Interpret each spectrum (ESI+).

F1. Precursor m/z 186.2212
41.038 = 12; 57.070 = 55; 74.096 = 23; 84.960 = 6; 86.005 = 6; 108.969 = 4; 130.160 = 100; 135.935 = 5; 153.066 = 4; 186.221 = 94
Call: Best ion formula, uncertain: C12H28N+. This spectrum alone may not be enough to confirm it.
Fragment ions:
186.221 C12H28N+ precursor
130.160 C8H20N+ (loss of C4H8)
74.096 C4H12N+ (loss of C8H16)
57.070 C4H9+ (loss of C8H19N)
41.038 C3H5+ (loss of C9H23N)

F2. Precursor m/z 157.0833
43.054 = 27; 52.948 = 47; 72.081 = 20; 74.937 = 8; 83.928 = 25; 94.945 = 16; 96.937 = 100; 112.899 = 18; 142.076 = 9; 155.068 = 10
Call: By mass alone: 43.054 C3H7+.

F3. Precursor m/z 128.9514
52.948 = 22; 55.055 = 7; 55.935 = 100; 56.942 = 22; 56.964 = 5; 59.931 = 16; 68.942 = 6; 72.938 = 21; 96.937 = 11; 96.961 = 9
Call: Reads as inorganic or metal-containing ion.

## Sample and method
Sample origin: Homo sapiens
Mass spectrometer: 6545 Q-TOF LC/MS
Study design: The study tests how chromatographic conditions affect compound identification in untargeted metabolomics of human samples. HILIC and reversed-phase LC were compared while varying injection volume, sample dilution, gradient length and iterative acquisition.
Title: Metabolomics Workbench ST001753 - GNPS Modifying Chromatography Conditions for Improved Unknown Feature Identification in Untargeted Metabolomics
